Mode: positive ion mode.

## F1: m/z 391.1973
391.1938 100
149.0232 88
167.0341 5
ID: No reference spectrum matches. Formula candidates: C19H27N4O5+, score 0.32. RT = 154 s

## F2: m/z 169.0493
141.0544 100 C7H9O3+ loss of CO
169.0493 62 precursor
126.0311 15 C6H6O3+•
111.0078 7 C5H3O3+ loss of C3H6O
ID: Tentatively 2,6-Dimethoxyquinone, COC1=CC(=O)C=C(OC)C1=O or a related isomer (C8H8O4, [M+H]+). Confidence 0.62. RT = 163 s.
Possible structures for C8H8O4 [M+H]+ (probability): 2,6-Dimethoxyquinone, COC1=CC(=O)C=C(OC)C1=O: 25%; 3-methoxy-6-methylcyclohex-5-ene-1,2,4-trione, COC1C(=O)C=C(C)C(=O)C1=O: 6%; not listed: 69%

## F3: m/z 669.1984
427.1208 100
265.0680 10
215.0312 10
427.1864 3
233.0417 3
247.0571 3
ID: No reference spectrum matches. Formula: undetermined. RT = 163 s

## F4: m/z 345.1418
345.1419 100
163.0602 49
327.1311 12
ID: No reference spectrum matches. Formula candidates: C16H22N2NaO5+, score 0.44; C12H26ClN2O7+, score 0.35. Mass differences fit H2O to 327.1311. Low-mass fragments fit 163.0602 C6H11O5+. Often a marker: 163.0602 (hexose oxonium); isomers are possible. RT = 153 s

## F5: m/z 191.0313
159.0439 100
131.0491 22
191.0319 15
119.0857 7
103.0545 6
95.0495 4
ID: Ion formula C8H8NaO4+; adduct and structure open. Another ion of the same compound would help confirm this. Much of the strong signal is not assigned to this ion. RT = 158 s

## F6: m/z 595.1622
427.1206 100 C17H24NaO11+
215.0314 13 C10H8NaO4+
191.0313 12 C8H8NaO4+
233.0412 3
ID: C25H32NaO15+; most likely C25H32O15 as [M+Na]+. No structure assigned. Confidence 0.79. RT = 160 s

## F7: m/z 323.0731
323.0735 100 precursor
185.0419 95 C6H10NaO5+
161.0207 43 C7H6NaO3+
203.0524 42 C6H12NaO6+
85.0289 22 C4H5O2+
97.0287 9 C5H5O2+
127.0392 5 C6H7O3+
109.0287 4
145.0499 3
155.1062 3
ID: Tentatively Benzoic acid + 1O, O-Hex, O=C(O)c1ccccc1OC1OC(CO)C(O)C(O)C1O or a related isomer (C13H16O8, [M+Na]+). Likely class: Organooxygen compounds. Confidence 0.53. RT = 161 s.
Possible structures for C13H16O8 [M+Na]+ (probability): Benzoic acid + 1O, O-Hex, O=C(O)c1ccccc1OC1OC(CO)C(O)C(O)C1O: 13%; glucosyl salicylate, O=C(OC1OC(CO)C(O)C(O)C1O)c1ccccc1O: 6%; not listed: 81%

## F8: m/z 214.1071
169.0494 100 C8H9O4+ loss of C2H7N
141.0547 19 C7H9O3+ loss of C3H7NO
149.9616 15
214.1080 7 precursor
172.9781 6
194.0704 6
97.0299 5
121.9851 5
ID: Ion formula probably C10H16NO4+. Confidence 0.80. RT = 165 s

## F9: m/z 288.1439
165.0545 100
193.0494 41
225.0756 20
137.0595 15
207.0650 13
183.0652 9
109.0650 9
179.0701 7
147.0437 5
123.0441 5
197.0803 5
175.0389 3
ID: C13H22NO6+; most likely C13H18O6 as [M+NH4]+. No structure assigned. Much of the strong signal is not assigned to this ion. RT = 164 s

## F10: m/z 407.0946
407.0948 100 precursor
175.0387 25 C10H7O3+
193.0491 20 C10H9O4+
176.0424 11
168.0739 10
177.0446 9
165.0549 9 C9H9O3+
167.0699 8 C9H11O3+
195.0548 8
194.0526 7
123.0438 5 C7H7O2+
137.0598 5 C8H9O2+
209.1534 4
109.0648 4 C7H9O+
233.0774 4
200.1009 4
199.0968 3 C10H15O4+
227.0801 3
203.0623 3
87.9246 3
96.9348 3
333.9110 3
ID: C17H20NaO10+; most likely C17H20O10 as [M+Na]+. No structure assigned. Another ion of the same compound would help confirm this. Confidence 0.89. RT = 155 s

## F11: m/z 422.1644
189.0544 100 C11H9O3+
175.0387 56 C10H7O3+
147.0439 48 C9H7O2+
207.0650 42 C11H11O4+
225.0754 19 C11H13O5+
119.0492 14 C8H7O+
165.0545 13 C9H9O3+
193.0493 12 C10H9O4+
91.0546 7 C7H7+
151.0751 6 C9H11O2+
179.0700 3
ID: Tentatively gardenoside, COC(=O)C1=COC(OC2OC(CO)C(O)C(O)C2O)C2C1C=CC2(O)CO or a related isomer (C17H24O11, [M+NH4]+). Confidence 0.58. RT = 149 s.
Possible structures for C17H24O11 [M+NH4]+ (probability): Feretoside, COC(=O)C1=COC(OC2OC(CO)C(O)C(O)C2O)C2C(CO)=CC(O)C12: 30%; gardenoside, COC(=O)C1=COC(OC2OC(CO)C(O)C(O)C2O)C2C1C=CC2(O)CO: 30%; Theviridoside, COC(=O)C1=COC(OC2OC(CO)C(O)C(O)C2O)C2C(CO)=CCC12O: 12%; not listed: 28%

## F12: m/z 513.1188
337.0889 100 C14H18NaO8+
445.1314 36
247.1328 4
ID: C20H26NaO14+; most likely C20H26O14 as [M+Na]+. No structure assigned. Another ion of the same compound would help confirm this. Confidence 0.82. RT = 153 s

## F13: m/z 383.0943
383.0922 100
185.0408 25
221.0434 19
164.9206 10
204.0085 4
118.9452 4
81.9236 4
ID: Ion formula C15H20NaO10+; adduct and structure open. A better scan would help confirm this. RT = 146 s

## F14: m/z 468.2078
193.0494 100 C10H9O4+
121.1012 100 C9H13+
167.1066 80 C10H15O2+
175.0388 69 C10H7O3+
93.0703 58 C7H9+
225.0757 54 C11H13O5+
165.0545 37 C9H9O3+
139.1116 28 C9H15O+
243.0861 27 C11H15O6+
137.0596 24 C8H9O2+
81.0703 20 C6H9+
109.1010 20 C8H13+
127.0390 19 C6H7O3+
207.0658 18 C11H11O4+
109.0651 16 C7H9O+
79.0547 15 C6H7+
211.0605 15 C10H11O5+
105.0185 15 C3H5O4+
185.1173 15 C10H17O3+
95.0862 13 C7H11+
97.0290 12 C5H5O2+
149.0963 12 C10H13O+
147.0438 11 C9H7O2+
131.0857 11 C10H11+
284.0973 10 C9H18NO9+
145.0498 9 C6H9O4+
231.0501 7 C9H11O7+
123.0443 6 C7H7O2+
ID: C19H34NO12+; most likely C19H30O12 as [M+NH4]+. No structure assigned. Confidence 0.78. RT = 157 s

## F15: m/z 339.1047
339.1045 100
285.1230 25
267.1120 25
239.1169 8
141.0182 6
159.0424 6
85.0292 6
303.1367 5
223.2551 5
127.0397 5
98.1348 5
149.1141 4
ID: Ion formula probably C14H20NaO8+. Another ion of the same compound would help confirm this. RT = 148 s

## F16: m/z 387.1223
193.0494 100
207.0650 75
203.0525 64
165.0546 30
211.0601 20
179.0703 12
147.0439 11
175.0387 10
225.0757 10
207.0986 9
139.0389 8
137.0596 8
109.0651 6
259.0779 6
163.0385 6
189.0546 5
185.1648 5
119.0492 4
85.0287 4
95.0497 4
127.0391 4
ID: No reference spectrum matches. Formula candidates: C16H23N2O7S+, score 0.18. Low-mass fragments fit 139.0389 C7H7O3+, 109.0651 C7H9O+. RT = 152 s

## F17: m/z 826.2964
165.0544 100 C9H9O3+
207.0649 72 C11H11O4+
193.0497 61 C10H9O4+
225.0754 58 C11H13O5+
179.0704 13 C10H11O3+
137.0598 12 C8H9O2+
175.0394 11 C10H7O3+
183.0651 7 C9H11O4+
147.0444 6 C9H7O2+
109.0654 6 C7H9O+
197.0805 5 C10H13O4+
189.0544 5 C11H9O3+
317.6990 5
241.9893 4
138.0627 4
299.9671 4 C2H6NO16+
118.0061 4
ID: C34H52NO22+; most likely C34H48O22 as [M+NH4]+. No structure assigned. Likely class: Prenol lipids. Confidence 0.90. RT = 161 s

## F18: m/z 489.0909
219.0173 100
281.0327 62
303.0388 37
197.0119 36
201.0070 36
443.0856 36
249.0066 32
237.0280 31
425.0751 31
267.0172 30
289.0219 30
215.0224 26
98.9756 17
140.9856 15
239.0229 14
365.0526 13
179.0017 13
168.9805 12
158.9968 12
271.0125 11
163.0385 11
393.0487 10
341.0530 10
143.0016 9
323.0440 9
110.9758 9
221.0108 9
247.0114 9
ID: Reads as metal adduct ion. Confidence 0.58. RT = 160 s

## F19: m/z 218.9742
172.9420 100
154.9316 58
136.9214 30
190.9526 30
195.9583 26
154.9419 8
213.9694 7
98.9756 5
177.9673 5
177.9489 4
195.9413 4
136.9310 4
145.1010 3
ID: Reads as inorganic or metal-containing ion. Confidence 0.80. RT = 155 s

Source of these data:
Organism: Stachytarpheta cayennensis
Instrument: Q Exactive
Run details: method: C18 reverse phase, positive mode, Q Exactive; extract: methanol-water (4:1); material: plant; latitude and longitude as deposited: 21.62 N, 158.01 W
Dataset: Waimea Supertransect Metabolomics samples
